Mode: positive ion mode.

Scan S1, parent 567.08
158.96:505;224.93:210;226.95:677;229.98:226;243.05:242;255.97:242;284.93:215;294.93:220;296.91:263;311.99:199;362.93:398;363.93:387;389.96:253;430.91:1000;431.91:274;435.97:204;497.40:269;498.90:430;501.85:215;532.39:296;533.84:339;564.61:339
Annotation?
Likely inorganic or metal-containing ion. RT 10.1 min.

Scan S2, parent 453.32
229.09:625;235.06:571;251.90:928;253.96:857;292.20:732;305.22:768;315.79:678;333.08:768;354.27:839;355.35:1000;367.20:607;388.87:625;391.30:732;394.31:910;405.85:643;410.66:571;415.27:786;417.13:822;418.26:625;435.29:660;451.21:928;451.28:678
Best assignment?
Tentative composition C26H45O6+. Another ion of the same compound would help confirm this. RT 5.3 min.

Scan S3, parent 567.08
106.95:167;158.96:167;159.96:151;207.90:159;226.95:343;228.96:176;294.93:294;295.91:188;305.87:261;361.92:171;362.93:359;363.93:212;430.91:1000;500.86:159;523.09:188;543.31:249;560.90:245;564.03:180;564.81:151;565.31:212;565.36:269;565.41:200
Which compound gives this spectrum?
Likely inorganic or metal-containing ion. RT 9.6 min.

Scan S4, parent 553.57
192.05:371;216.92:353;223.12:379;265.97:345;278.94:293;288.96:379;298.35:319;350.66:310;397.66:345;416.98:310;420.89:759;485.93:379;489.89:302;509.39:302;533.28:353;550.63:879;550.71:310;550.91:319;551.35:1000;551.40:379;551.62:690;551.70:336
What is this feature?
Likely inorganic or metal-containing ion. RT 8.7 min.

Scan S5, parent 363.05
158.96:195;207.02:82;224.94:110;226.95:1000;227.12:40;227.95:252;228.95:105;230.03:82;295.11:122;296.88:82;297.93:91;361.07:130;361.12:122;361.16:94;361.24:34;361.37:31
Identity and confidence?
Likely inorganic or metal-containing ion. This scan alone may not settle the call. RT 9.2 min.

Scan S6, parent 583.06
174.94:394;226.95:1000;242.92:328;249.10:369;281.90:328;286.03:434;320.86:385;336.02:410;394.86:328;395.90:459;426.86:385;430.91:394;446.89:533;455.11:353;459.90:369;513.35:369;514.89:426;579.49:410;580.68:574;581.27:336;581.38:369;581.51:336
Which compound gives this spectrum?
Likely inorganic or metal-containing ion. RT 10.1 min.

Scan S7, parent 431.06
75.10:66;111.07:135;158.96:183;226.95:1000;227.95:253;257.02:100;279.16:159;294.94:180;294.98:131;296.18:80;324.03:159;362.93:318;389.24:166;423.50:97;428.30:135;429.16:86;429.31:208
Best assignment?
Likely inorganic or metal-containing ion. RT 9.3 min.

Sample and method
Source given for the study: Homo sapiens
Mass spectrometer: maXis
Study: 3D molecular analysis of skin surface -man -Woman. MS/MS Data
